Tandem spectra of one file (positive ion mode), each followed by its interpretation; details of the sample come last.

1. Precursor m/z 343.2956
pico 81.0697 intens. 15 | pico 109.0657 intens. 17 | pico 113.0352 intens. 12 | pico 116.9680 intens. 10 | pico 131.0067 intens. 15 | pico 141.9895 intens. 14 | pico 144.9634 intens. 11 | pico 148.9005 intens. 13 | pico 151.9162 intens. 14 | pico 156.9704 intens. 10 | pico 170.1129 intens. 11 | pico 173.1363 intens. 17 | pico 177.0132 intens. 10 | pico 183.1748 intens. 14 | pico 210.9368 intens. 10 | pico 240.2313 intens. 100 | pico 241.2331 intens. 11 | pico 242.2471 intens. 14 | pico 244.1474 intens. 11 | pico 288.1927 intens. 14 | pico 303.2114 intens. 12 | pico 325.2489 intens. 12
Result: Composition C19H39N2O3+; not identified further. Some main peaks are unassigned, so the spectrum may be mixed. RT = 5.5 min

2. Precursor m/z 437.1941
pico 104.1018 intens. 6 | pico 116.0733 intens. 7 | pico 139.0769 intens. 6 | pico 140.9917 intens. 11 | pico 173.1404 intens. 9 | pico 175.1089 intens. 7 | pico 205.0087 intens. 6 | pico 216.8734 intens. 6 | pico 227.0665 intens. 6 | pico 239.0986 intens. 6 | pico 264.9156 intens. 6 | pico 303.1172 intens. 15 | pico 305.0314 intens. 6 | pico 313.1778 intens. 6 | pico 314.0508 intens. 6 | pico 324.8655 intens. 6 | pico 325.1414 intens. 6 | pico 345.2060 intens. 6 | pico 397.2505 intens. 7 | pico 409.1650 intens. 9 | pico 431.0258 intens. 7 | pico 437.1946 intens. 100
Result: Tentative composition C24H30NaO6+. This scan alone may not settle the call. RT = 6.1 min

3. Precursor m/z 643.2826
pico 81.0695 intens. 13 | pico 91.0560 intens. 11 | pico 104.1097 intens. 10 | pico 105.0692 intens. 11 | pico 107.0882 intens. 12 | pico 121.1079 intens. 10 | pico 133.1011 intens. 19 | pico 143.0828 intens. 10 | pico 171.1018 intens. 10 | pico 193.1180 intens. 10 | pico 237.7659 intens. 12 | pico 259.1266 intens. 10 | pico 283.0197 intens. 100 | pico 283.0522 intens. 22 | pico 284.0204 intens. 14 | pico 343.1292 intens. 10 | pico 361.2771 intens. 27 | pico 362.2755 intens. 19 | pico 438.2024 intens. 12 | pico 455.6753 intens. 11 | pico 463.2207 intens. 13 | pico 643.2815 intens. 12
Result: Tentatively the lipid LPI 20:4 (C29H49O12P, [M+Na]+). This scan alone may not settle the call. RT = 6.4 min.
Peak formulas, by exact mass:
- 81.0695: C6H9+
- 105.0692: C8H9+
- 133.1011: C10H13+
- 171.1018: C9H15O3+
- 463.2207: C23H37NaO6P+
- 643.2815: C29H49NaO12P+ precursor

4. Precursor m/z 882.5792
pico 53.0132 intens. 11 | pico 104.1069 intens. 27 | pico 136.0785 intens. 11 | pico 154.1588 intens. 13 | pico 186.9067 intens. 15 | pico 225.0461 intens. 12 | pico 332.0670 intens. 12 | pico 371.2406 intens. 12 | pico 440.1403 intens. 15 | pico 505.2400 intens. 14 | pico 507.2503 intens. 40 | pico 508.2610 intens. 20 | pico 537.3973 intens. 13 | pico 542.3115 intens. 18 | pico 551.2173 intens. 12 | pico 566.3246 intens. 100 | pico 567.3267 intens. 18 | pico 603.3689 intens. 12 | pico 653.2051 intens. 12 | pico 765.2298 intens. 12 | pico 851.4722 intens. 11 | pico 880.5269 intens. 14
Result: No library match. No confident formula. Small ions: 154.1588 C10H20N+, 104.1069 C5H14NO+, 53.0132 C2HN2+. Commonly read as 104.1069 (choline), though other structures fit. RT = 6.6 min

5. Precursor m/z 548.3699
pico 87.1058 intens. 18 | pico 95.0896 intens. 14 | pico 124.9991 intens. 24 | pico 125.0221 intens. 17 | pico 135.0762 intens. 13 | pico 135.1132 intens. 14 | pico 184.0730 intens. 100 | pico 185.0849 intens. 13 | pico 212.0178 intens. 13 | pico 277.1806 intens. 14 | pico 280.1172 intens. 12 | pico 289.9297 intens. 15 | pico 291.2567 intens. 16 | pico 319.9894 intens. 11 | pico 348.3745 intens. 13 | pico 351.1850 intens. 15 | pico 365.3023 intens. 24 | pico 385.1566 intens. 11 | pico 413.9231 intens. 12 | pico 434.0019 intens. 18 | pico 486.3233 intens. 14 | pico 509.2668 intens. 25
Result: Ion C28H55NO7P+, likely [M+H]+ of C28H54NO7P; structure open. RT = 7.0 min

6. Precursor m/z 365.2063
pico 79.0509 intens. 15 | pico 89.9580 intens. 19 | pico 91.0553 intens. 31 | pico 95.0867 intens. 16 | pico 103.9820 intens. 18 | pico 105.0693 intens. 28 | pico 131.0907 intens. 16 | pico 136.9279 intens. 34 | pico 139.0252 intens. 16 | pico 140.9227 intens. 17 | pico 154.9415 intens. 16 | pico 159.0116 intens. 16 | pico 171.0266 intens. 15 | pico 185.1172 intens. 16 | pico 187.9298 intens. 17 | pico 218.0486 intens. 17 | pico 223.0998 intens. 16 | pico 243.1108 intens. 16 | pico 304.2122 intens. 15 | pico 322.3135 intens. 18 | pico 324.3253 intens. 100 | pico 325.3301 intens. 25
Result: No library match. No confident formula. Small ions: 105.0693 C8H9+. RT = 7.3 min

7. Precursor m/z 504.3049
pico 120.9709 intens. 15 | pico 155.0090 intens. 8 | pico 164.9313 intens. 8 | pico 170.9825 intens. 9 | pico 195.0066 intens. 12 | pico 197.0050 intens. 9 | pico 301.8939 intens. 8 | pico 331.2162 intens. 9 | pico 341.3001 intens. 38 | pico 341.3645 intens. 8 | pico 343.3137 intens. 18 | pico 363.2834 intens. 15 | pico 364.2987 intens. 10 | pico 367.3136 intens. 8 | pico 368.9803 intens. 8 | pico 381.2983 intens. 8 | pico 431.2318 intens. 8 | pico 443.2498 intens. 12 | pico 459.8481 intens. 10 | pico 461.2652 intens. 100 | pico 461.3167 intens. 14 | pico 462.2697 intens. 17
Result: Tentatively the lipid LPE 18:0 (C23H48NO7P, [M+Na]+). RT = 7.4 min.
Peak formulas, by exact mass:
- 364.2987: C19H43NO3P+
- 381.2983: C21H42NaO4+
- 461.2652: C21H43NaO7P+ (loss of C2H5N)

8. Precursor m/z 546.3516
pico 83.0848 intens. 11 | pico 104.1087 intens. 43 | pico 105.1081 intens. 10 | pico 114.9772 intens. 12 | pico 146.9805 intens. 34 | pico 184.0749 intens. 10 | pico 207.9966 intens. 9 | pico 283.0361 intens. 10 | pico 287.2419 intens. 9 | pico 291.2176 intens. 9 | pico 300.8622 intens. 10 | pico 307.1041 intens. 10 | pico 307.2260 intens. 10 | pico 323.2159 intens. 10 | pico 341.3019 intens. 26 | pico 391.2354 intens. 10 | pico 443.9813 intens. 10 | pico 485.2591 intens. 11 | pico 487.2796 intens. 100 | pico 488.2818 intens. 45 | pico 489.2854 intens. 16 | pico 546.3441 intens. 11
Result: Likely the lipid LPC 18:0 (C26H54NO7P, [M+Na]+). RT = 7.4 min

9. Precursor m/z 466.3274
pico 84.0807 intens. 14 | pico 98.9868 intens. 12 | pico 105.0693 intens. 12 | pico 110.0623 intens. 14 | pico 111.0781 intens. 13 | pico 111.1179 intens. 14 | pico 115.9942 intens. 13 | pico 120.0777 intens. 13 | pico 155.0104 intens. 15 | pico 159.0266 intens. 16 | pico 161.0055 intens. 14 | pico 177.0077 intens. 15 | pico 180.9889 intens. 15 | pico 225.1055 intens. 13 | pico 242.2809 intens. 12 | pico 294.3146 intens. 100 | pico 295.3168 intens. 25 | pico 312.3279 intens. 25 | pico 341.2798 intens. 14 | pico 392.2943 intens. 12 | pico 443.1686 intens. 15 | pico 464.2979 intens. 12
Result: Tentatively the lipid LPE O-18:1 (C23H48NO6P, [M+H]+). RT = 7.6 min

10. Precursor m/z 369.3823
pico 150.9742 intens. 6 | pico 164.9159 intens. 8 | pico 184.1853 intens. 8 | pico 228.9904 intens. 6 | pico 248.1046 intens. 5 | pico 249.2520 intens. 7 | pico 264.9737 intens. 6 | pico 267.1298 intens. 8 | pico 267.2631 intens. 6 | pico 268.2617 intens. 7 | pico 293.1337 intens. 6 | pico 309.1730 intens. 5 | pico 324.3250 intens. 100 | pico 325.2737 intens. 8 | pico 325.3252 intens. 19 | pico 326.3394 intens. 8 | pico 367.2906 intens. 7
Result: Tentative composition C23H49N2O+. RT = 7.8 min.
Candidates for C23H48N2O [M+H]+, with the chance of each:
- Stearamidopropyl dimethylamine, CCCCCCCCCCCCCCCCCC(=O)NCCCN(C)C, p=0.39
- N-[3-(dimethylamino)propyl]-16-methylheptadecanamide, CC(C)CCCCCCCCCCCCCCC(=O)NCCCN(C)C, p=0.07
- not listed, p=0.54
Peak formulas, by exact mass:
- 324.3250: C21H42NO+ (loss of C2H7N)

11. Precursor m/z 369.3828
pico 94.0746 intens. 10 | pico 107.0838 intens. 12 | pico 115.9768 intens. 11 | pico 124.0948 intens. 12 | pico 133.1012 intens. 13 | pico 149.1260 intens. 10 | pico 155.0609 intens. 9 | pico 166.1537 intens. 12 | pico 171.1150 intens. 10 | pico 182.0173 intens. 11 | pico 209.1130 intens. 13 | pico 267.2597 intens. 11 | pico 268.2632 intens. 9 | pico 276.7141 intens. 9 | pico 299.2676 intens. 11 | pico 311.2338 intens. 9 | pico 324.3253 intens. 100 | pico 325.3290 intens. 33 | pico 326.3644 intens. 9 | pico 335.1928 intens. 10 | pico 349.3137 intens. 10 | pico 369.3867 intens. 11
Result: Tentative composition C23H49N2O+. RT = 8.5 min

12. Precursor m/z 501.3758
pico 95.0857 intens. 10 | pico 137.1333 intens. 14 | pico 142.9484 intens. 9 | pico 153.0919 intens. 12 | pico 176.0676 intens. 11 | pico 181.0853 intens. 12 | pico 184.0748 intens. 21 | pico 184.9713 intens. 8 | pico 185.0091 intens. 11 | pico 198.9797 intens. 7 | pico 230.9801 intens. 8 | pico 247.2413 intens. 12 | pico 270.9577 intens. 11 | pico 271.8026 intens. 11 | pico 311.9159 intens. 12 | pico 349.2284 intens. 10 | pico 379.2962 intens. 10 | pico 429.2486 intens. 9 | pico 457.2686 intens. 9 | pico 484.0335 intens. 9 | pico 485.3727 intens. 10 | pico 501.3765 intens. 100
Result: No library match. No confident formula. Small ions: 153.0919 C9H13O2+, 137.1333 C10H17+, 95.0857 C7H11+. RT = 8.6 min

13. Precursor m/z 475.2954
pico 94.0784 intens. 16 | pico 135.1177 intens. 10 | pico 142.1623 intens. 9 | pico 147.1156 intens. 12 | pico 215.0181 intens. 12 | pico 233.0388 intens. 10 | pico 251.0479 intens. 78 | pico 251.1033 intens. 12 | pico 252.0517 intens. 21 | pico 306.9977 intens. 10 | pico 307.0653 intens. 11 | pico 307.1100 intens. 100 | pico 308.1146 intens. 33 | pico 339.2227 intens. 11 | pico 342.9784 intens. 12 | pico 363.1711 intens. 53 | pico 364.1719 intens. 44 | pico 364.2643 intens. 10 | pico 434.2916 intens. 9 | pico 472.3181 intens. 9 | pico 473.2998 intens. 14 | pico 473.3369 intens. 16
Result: Tentative composition C28H44O4P+. Likely class: Organic phosphoric acids and derivatives. RT = 8.7 min.
Candidates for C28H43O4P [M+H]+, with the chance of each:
- CC(C)(C)CC(C)(C)c1ccc(OP(=O)(O)Oc2ccc(C(C)(C)CC(C)(C)C)cc2)cc1, p=0.29
- bis(2,4-ditert-butylphenyl) hydrogen phosphate, CC(C)(C)c1ccc(OP(=O)(O)Oc2ccc(C(C)(C)C)cc2C(C)(C)C)c(C(C)(C)C)c1, p=0.09
- not listed, p=0.62
Peak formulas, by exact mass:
- 135.1177: C10H15+
- 307.1100: C16H20O4P+
- 363.1711: C20H28O4P+

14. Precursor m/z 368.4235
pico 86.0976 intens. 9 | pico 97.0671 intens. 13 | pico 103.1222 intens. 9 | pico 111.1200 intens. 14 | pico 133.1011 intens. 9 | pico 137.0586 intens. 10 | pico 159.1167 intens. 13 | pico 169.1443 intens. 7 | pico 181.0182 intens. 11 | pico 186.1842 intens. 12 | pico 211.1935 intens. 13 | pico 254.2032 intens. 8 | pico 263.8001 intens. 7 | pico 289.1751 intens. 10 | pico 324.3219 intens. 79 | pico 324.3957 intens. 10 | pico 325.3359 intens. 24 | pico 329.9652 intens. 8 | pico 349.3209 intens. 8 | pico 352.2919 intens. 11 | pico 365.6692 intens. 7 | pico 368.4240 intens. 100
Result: Tentative composition C25H54N+. This scan alone may not settle the call. Some main peaks are unassigned, so the spectrum may be mixed. RT = 9.0 min

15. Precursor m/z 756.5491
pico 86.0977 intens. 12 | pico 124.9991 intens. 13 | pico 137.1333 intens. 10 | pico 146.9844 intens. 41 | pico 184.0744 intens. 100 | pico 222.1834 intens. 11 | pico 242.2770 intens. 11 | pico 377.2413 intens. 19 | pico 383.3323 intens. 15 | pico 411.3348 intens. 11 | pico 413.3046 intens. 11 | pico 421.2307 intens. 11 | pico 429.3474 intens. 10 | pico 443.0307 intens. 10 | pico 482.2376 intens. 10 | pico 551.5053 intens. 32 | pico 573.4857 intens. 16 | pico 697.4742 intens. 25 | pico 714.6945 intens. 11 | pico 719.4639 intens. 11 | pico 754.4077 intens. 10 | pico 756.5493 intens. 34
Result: Tentatively the lipid PC 34:3 (C42H78NO8P, [M+H]+). This scan alone may not settle the call. RT = 9.1 min.
Peak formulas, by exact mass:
- 124.9991: C2H6O4P+
- 137.1333: C10H17+
- 146.9844: C4H4O4P+
- 184.0744: C5H15NO4P+
- 383.3323: C27H43O+
- 429.3474: C25H50O3P+
- 551.5053: C35H67O4+
- 573.4857: C37H65O4+
- 756.5493: C42H79NO8P+ precursor

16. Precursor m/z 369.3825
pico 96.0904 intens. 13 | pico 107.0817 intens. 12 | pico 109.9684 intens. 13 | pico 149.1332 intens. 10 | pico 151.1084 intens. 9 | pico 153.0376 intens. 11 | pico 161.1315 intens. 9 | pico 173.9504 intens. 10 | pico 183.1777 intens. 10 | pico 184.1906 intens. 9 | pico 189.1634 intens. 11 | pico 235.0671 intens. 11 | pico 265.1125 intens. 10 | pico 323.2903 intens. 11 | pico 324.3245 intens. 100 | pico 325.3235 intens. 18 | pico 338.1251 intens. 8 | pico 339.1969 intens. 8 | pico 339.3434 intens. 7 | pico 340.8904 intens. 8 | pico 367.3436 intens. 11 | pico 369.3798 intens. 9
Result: Tentative composition C23H49N2O+. RT = 9.1 min

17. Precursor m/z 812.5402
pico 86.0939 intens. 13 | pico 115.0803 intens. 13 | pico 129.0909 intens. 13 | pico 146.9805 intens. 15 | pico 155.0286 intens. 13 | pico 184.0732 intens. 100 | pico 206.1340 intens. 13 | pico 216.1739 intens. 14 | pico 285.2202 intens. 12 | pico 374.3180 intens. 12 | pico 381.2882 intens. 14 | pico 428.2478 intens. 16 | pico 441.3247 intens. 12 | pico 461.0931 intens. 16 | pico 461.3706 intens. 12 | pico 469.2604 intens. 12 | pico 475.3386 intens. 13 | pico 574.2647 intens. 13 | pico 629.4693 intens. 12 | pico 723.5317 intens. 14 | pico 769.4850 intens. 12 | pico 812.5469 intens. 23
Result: Tentative composition C44H79NO10P+. Likely class: Glycerophospholipids. RT = 9.2 min.
Peak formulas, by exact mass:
- 129.0909: C7H13O2+
- 146.9805: C3HNO6+•
- 184.0732: C5H15NO4P+
- 216.1739: C15H22N+
- 285.2202: C20H29O+
- 381.2882: C22H39NO4+•
- 441.3247: C28H43NO3+•
- 469.2604: C24H40NO6P+•
- 629.4693: C39H66O4P+
- 723.5317: C42H76O7P+ (loss of C2H3NO3)
- 769.4850: C41H72NO10P+•
- 812.5469: C44H79NO10P+ precursor

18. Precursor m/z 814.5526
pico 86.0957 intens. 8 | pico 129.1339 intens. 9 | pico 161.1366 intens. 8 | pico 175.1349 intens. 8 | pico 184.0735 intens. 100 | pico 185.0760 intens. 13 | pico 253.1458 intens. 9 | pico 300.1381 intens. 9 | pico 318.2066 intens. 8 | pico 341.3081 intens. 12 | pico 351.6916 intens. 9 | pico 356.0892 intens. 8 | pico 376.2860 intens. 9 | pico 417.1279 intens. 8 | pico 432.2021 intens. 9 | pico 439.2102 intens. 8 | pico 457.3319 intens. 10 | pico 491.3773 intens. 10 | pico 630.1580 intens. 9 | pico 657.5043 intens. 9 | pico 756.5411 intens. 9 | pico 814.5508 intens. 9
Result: Tentative composition C44H81NO10P+. This scan alone may not settle the call. RT = 9.2 min.
Peak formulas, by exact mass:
- 86.0957: C5H12N+
- 184.0735: C5H15NO4P+
- 300.1381: C21H18NO+
- 318.2066: C19H28NO3+
- 341.3081: C24H39N+•
- 356.0892: C15H19NO7P+
- 376.2860: C23H38NO3+
- 432.2021: C23H30NO7+
- 457.3319: C29H45O4+
- 814.5508: C44H81NO10P+ precursor

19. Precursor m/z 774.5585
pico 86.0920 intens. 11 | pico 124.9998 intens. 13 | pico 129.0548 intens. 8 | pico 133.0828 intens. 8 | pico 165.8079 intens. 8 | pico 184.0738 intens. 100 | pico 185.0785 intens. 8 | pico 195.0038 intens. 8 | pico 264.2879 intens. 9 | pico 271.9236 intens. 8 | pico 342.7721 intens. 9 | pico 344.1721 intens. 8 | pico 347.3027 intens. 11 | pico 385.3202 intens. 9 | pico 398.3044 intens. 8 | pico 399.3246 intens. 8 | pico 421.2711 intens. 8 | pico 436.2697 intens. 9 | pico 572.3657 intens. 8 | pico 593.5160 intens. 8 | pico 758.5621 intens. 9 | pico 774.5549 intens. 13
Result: Tentatively the lipid PC 34:2;O (C42H80NO9P, [M+H]+). This scan alone may not settle the call. RT = 9.3 min.
Peak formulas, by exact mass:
- 124.9998: C2H6O4P+
- 129.0548: C6H9O3+
- 184.0738: C5H15NO4P+
- 399.3246: C27H43O2+
- 593.5160: C37H69O5+

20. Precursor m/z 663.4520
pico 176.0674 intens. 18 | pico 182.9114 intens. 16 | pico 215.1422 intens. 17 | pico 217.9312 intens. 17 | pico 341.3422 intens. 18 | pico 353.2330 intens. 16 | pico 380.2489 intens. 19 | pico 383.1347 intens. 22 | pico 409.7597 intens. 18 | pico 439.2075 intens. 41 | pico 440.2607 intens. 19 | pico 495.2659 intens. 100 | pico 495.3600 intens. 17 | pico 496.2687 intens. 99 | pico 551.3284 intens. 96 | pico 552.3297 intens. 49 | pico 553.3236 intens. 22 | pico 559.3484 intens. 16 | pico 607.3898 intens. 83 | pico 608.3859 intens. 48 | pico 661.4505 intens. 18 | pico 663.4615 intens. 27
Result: [M+H]+ of C42H63O4P, probably Tris(2,4-di-tert-butylphenyl)phosphate, CC(C)(C)c1ccc(OP(=O)(Oc2ccc(C(C)(C)C)cc2C(C)(C)C)Oc2ccc(C(C)(C)C)cc2C(C)(C)C)c(C(C)(C)C)c1. Some main peaks are unassigned, so the spectrum may be mixed. RT = 9.5 min

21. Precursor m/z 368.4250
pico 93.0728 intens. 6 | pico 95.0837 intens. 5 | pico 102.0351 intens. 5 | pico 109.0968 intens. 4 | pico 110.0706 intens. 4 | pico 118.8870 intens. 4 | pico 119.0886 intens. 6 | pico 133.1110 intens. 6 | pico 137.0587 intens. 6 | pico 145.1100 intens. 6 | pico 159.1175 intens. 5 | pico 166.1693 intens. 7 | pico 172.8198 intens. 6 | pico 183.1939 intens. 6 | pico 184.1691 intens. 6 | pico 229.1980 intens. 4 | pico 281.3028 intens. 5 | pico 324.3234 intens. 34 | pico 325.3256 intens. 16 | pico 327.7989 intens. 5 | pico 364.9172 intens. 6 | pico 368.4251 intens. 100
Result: Tentative composition C25H54N+. This scan alone may not settle the call. RT = 9.7 min

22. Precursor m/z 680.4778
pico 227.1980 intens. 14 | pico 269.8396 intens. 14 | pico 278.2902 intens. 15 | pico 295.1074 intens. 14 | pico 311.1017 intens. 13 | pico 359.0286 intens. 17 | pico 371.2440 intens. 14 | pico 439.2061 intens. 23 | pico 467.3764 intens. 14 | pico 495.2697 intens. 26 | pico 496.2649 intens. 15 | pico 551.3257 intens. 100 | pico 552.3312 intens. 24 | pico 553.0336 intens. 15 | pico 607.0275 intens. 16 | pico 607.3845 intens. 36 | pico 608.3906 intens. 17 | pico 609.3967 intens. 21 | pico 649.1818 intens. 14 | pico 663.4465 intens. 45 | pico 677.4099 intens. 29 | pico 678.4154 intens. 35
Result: Tentative composition C42H67NO4P+. RT = 10.1 min

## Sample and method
Sample origin: Mus musculus
Instrument: maXis
Method: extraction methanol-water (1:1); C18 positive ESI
Extract: methanol-water (1:1)
Health: healthy
Genotype: specific pathogen free
Sex: female
Dataset: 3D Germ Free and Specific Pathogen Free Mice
Keywords: mouse
Repository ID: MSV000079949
